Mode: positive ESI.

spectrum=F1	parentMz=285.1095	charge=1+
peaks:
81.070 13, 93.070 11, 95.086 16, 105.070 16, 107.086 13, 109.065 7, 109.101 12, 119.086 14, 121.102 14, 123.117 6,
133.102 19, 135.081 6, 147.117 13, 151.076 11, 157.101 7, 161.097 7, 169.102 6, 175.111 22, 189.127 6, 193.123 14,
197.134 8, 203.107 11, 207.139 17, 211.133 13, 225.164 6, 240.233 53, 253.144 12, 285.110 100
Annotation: Ion formula probably C15H18NaO4+. This ion alone may not settle the call. It comes off at 9.0 min.
Assigned peaks: m/z 81.070 C6H9+; m/z 93.070 C7H9+ (C8H9NaO4 lost); m/z 95.086 C7H11+ (C8H7NaO4 lost); m/z 105.070 C8H9+ (C7H9NaO4 lost); m/z 107.086 C8H11+ (C7H7NaO4 lost); m/z 109.065 C7H9O+ (C8H9NaO3 lost); m/z 109.101 C8H13+ (C7H5NaO4 lost); m/z 119.086 C9H11+ (C6H7NaO4 lost); m/z 121.102 C9H13+ (C6H5NaO4 lost); m/z 123.117 C9H15+ (C6H3NaO4 lost); m/z 133.102 C10H13+ (C5H5NaO4 lost); m/z 135.081 C9H11O+ (C6H7NaO3 lost); m/z 147.117 C11H15+ (C4H3NaO4 lost); m/z 151.076 C9H11O2+ (C6H7NaO2 lost); m/z 157.101 C12H13+ (C3H5NaO4 lost); m/z 161.097 C11H13O+ (C4H5NaO3 lost); m/z 169.102 C13H13+ (C2H5NaO4 lost); m/z 175.111 C12H15O+ (C3H3NaO3 lost); m/z 189.127 C13H17O+ (C2HNaO3 lost); m/z 193.123 C12H17O2+ (C3HNaO2 lost); m/z 203.107 C13H15O2+ (C2H3NaO2 lost); m/z 285.110 C15H18NaO4+ precursor

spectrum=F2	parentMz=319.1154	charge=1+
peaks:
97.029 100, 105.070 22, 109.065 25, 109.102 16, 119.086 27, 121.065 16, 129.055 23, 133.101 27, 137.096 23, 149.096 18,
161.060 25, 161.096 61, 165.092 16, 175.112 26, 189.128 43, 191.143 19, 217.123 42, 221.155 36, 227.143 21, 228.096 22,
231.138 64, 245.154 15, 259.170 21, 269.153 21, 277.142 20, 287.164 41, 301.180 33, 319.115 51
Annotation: Ion formula probably C15H20NaO6+. It comes off at 8.8 min.
Assigned peaks: m/z 97.029 C5H5O2+; m/z 105.070 C8H9+; m/z 109.065 C7H9O+; m/z 109.102 C8H13+; m/z 119.086 C9H11+; m/z 121.065 C8H9O+ (C7H11NaO5 lost); m/z 129.055 C6H9O3+ (C9H11NaO3 lost); m/z 133.101 C10H13+ (C5H7NaO6 lost); m/z 137.096 C9H13O+ (C6H7NaO5 lost); m/z 149.096 C10H13O+ (C5H7NaO5 lost); m/z 161.060 C10H9O2+ (C5H11NaO4 lost); m/z 161.096 C11H13O+ (C4H7NaO5 lost); m/z 165.092 C10H13O2+ (C5H7NaO4 lost); m/z 175.112 C12H15O+ (C3H5NaO5 lost); m/z 189.128 C13H17O+ (C2H3NaO5 lost); m/z 191.143 C13H19O+ (C2HNaO5 lost); m/z 217.123 C14H17O2+ (CH3NaO4 lost); m/z 319.115 C15H20NaO6+ precursor

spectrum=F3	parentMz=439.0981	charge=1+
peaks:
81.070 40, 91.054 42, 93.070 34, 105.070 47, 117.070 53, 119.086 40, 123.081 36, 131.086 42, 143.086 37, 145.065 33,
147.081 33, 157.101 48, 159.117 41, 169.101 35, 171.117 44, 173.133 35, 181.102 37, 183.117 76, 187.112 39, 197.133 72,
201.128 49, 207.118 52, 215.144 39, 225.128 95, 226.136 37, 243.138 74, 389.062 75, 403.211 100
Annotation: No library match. No confident formula. Fragments with one fitting formula: 173.133 C13H17+, 171.117 C13H15+, 169.101 C13H13+, 159.117 C12H15+, 157.101 C12H13+, 143.086 C11H11+, 131.086 C10H11+, 123.081 C8H11O+, 119.086 C9H11+, 117.070 C9H9+, 105.070 C8H9+, 93.070 C7H9+, 91.054 C7H7+, 81.070 C6H9+. Often a marker: 91.054 (benzyl or tropylium); isomers are possible. It comes off at 8.7 min.

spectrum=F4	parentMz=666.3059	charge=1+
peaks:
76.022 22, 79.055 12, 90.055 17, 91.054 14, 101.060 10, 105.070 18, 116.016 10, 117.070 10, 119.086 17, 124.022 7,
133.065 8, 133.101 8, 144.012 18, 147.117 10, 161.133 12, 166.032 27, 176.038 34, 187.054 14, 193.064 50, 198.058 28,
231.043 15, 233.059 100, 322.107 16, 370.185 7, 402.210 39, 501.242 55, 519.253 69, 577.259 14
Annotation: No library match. Formula candidates: C32H48N3O10S+, score 0.12. Fragments with one fitting formula: 161.133 C12H17+, 147.117 C11H15+, 133.101 C10H13+, 119.086 C9H11+, 117.070 C9H9+, 105.070 C8H9+, 101.060 C5H9O2+, 91.054 C7H7+, 90.055 C3H8NO2+, 79.055 C6H7+. It comes off at 9.2 min.

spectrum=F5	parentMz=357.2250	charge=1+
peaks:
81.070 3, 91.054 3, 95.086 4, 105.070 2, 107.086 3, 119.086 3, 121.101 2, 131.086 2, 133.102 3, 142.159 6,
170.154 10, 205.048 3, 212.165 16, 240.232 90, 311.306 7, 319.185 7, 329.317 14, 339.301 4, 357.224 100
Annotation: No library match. No confident formula. Fragments with one fitting formula: 170.154 C10H20NO+, 142.159 C9H20N+. It comes off at 9.1 min.

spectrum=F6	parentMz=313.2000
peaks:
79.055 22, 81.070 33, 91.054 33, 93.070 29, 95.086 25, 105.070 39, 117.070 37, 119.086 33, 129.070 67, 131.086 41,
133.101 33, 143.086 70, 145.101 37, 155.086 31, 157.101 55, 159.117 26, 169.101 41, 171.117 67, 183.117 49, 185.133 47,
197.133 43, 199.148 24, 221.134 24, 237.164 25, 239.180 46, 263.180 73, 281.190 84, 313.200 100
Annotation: Ion formula probably C17H29O5+. A better scan would help confirm this. It comes off at 9.1 min.
Assigned peaks: m/z 79.055 C6H7+; m/z 81.070 C6H9+; m/z 91.054 C7H7+; m/z 93.070 C7H9+; m/z 95.086 C7H11+; m/z 105.070 C8H9+; m/z 117.070 C9H9+ (C8H20O5 lost); m/z 119.086 C9H11+ (C8H18O5 lost); m/z 129.070 C10H9+ (C7H20O5 lost); m/z 131.086 C10H11+ (C7H18O5 lost); m/z 133.101 C10H13+ (C7H16O5 lost); m/z 143.086 C11H11+ (C6H18O5 lost); m/z 145.101 C11H13+ (C6H16O5 lost); m/z 155.086 C12H11+ (C5H18O5 lost); m/z 157.101 C12H13+ (C5H16O5 lost); m/z 159.117 C12H15+ (C5H14O5 lost); m/z 169.101 C13H13+ (C4H16O5 lost); m/z 171.117 C13H15+ (C4H14O5 lost); m/z 183.117 C14H15+ (C3H14O5 lost); m/z 185.133 C14H17+ (C3H12O5 lost); m/z 197.133 C15H17+ (C2H12O5 lost); m/z 199.148 C15H19+ (C2H10O5 lost); m/z 313.200 C17H29O5+ precursor

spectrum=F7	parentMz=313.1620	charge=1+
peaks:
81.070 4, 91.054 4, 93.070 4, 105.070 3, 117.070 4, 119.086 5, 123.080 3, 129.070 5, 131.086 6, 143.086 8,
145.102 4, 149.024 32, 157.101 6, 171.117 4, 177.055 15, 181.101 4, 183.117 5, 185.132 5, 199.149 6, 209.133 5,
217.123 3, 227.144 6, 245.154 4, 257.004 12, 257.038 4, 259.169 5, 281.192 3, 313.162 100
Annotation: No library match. No confident formula. Fragments with one fitting formula: 171.117 C13H15+, 157.101 C12H13+, 145.102 C11H13+, 143.086 C11H11+, 131.086 C10H11+, 129.070 C10H9+, 123.080 C8H11O+, 119.086 C9H11+, 117.070 C9H9+, 105.070 C8H9+, 93.070 C7H9+, 91.054 C7H7+, 81.070 C6H9+. It comes off at 8.9 min.

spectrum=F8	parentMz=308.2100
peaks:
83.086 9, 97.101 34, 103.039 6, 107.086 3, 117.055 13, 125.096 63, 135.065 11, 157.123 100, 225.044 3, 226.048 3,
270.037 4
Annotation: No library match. No confident formula. Fragments with one fitting formula: 157.123 C9H17O2+, 103.039 C4H7O3+, 97.101 C7H13+, 83.086 C6H11+. It comes off at 8.9 min.

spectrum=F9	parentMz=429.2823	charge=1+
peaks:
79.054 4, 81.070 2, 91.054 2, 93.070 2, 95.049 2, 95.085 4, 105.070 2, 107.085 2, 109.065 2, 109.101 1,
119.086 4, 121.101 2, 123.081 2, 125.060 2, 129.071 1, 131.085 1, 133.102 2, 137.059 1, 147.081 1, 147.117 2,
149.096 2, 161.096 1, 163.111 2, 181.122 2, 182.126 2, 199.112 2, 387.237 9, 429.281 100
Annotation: Tentatively C=CCOCC(C)OCC(C)OCC(C)OCC(C)OCC(C)OCC(C)O (C21H42O7, [M+Na]+). Likely class: Organooxygen compounds. This ion alone may not settle the call. It comes off at 9.3 min.
Assigned peaks: m/z 79.054 C6H7+; m/z 81.070 C6H9+; m/z 91.054 C7H7+; m/z 93.070 C7H9+; m/z 95.049 C6H7O+; m/z 95.085 C7H11+; m/z 105.070 C8H9+; m/z 107.085 C8H11+; m/z 109.065 C7H9O+; m/z 109.101 C8H13+; m/z 119.086 C9H11+; m/z 121.101 C9H13+; m/z 123.081 C8H11O+; m/z 125.060 C7H9O2+; m/z 129.071 C10H9+; m/z 131.085 C10H11+; m/z 133.102 C10H13+; m/z 137.059 C8H9O2+; m/z 147.081 C10H11O+; m/z 147.117 C11H15+; m/z 149.096 C10H13O+; m/z 161.096 C11H13O+; m/z 163.111 C11H15O+; m/z 181.122 C11H17O2+; m/z 199.112 C14H15O+; m/z 387.237 C18H36NaO7+ (C3H6 lost); m/z 429.281 C21H42NaO7+ precursor

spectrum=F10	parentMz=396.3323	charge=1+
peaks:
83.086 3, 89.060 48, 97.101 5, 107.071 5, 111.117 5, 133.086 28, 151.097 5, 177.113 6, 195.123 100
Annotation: Likely formula C20H42O6 ([M+NH4]+, ion C20H46NO6+). It comes off at 8.9 min.
Assigned peaks: m/z 89.060 C4H9O2+; m/z 97.101 C7H13+; m/z 107.071 C4H11O3+; m/z 111.117 C8H15+; m/z 133.086 C6H13O3+; m/z 151.097 C6H15O4+; m/z 177.113 C8H17O4+; m/z 195.123 C8H19O5+
Possible structures for C20H42O6 [M+NH4]+ (probability): 0.23 CCCCCCCCCCC(O)COCCOCCOCCOCCO; 0.06 OCCCCCCCCCCCCOCCOCCOCCOCCO; 0.71 none of these

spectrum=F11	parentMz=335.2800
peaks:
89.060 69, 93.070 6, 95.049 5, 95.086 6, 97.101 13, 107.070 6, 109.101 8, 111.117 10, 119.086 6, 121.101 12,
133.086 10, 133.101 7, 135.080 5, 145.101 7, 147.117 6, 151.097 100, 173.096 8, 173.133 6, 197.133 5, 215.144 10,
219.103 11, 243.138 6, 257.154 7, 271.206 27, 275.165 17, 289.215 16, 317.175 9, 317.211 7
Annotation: Likely formula C18H38O5 ([M+H]+, ion C18H39O5+). It comes off at 8.8 min.
Assigned peaks: m/z 93.070 C7H9+; m/z 95.049 C6H7O+; m/z 95.086 C7H11+; m/z 97.101 C7H13+; m/z 107.070 C4H11O3+; m/z 109.101 C8H13+; m/z 111.117 C8H15+; m/z 119.086 C9H11+; m/z 121.101 C9H13+; m/z 133.101 C10H13+; m/z 135.080 C9H11O+; m/z 145.101 C11H13+ (C7H26O5 lost); m/z 147.117 C11H15+ (C7H24O5 lost); m/z 151.097 C6H15O4+ (C12H24O lost); m/z 173.133 C13H17+ (C5H22O5 lost)
Possible structures for C18H38O5 [M+H]+ (probability): 0.10 12-[2-[2-(2-hydroxyethoxy)ethoxy]ethoxy]dodecan-1-ol, OCCCCCCCCCCCCOCCOCCOCCO; 0.08 1-[2-[2-(2-hydroxyethoxy)ethoxy]ethoxy]dodecan-2-ol, CCCCCCCCCCC(O)COCCOCCOCCO; 0.82 none of these

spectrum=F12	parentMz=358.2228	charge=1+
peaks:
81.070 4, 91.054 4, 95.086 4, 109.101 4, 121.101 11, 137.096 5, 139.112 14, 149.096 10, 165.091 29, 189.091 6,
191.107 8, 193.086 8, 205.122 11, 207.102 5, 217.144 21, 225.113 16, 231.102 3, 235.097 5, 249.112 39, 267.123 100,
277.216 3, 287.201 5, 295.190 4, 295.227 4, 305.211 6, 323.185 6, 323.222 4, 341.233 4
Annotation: Likely formula C18H28O6 ([M+NH4]+, ion C18H32NO6+). Some main peaks are unassigned, so the spectrum may be mixed. It comes off at 9.2 min.

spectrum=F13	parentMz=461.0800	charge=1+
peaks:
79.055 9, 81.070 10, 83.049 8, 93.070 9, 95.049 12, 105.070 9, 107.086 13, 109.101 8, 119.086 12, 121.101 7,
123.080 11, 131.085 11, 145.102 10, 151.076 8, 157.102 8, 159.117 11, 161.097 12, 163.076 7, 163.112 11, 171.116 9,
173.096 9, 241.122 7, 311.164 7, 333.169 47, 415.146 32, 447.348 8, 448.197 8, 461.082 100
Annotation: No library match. No confident formula. Fragments with one fitting formula: 163.112 C11H15O+, 159.117 C12H15+, 157.102 C12H13+, 151.076 C9H11O2+, 145.102 C11H13+, 131.085 C10H11+, 123.080 C8H11O+, 121.101 C9H13+, 119.086 C9H11+, 109.101 C8H13+, 107.086 C8H11+, 105.070 C8H9+, 95.049 C6H7O+, 93.070 C7H9+, 83.049 C5H7O+, 81.070 C6H9+, 79.055 C6H7+. It comes off at 8.7 min.

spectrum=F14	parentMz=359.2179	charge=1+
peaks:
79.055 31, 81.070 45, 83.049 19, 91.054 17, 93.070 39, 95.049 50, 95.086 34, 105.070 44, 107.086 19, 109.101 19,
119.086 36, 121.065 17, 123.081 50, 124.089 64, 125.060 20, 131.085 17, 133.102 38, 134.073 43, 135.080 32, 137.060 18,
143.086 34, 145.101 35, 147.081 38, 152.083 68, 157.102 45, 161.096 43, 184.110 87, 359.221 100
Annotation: Ion formula probably C17H31N2O6+. This ion alone may not settle the call. It comes off at 8.5 min.
Assigned peaks: m/z 79.055 C6H7+; m/z 81.070 C6H9+; m/z 83.049 C5H7O+; m/z 91.054 C7H7+; m/z 93.070 C7H9+; m/z 95.049 C6H7O+; m/z 95.086 C7H11+; m/z 105.070 C8H9+; m/z 107.086 C8H11+; m/z 109.101 C8H13+; m/z 119.086 C9H11+; m/z 121.065 C8H9O+; m/z 123.081 C8H11O+; m/z 125.060 C7H9O2+; m/z 131.085 C10H11+; m/z 133.102 C10H13+; m/z 134.073 C9H10O+•; m/z 135.080 C9H11O+; m/z 137.060 C8H9O2+; m/z 143.086 C11H11+; m/z 145.101 C11H13+; m/z 147.081 C10H11O+; m/z 152.083 C9H12O2+•; m/z 157.102 C12H13+; m/z 161.096 C11H13O+ (C6H18N2O5 lost); m/z 359.221 C17H31N2O6+ precursor

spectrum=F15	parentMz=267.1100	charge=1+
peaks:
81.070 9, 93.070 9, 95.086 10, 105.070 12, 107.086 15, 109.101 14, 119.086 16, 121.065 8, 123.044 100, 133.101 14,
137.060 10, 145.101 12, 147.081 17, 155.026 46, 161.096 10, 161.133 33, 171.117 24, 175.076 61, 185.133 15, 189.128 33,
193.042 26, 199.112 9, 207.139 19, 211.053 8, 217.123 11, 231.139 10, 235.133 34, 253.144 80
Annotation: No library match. No confident formula. Fragments with one fitting formula: 171.117 C13H15+, 145.101 C11H13+, 133.101 C10H13+, 123.044 C7H7O2+, 121.065 C8H9O+, 119.086 C9H11+, 109.101 C8H13+, 107.086 C8H11+, 105.070 C8H9+, 95.086 C7H11+, 93.070 C7H9+, 81.070 C6H9+. It comes off at 8.7 min.

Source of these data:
Source: Pseudo-nitzschia delicatissima
Acquired on: Q-Exactive
Study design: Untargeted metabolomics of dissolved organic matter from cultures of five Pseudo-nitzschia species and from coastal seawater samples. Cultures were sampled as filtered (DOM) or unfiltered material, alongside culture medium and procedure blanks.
Extract: filtered (DOM)
Material: culture dissolved organic matter
Study: Pseudonitzschia Metabolomes
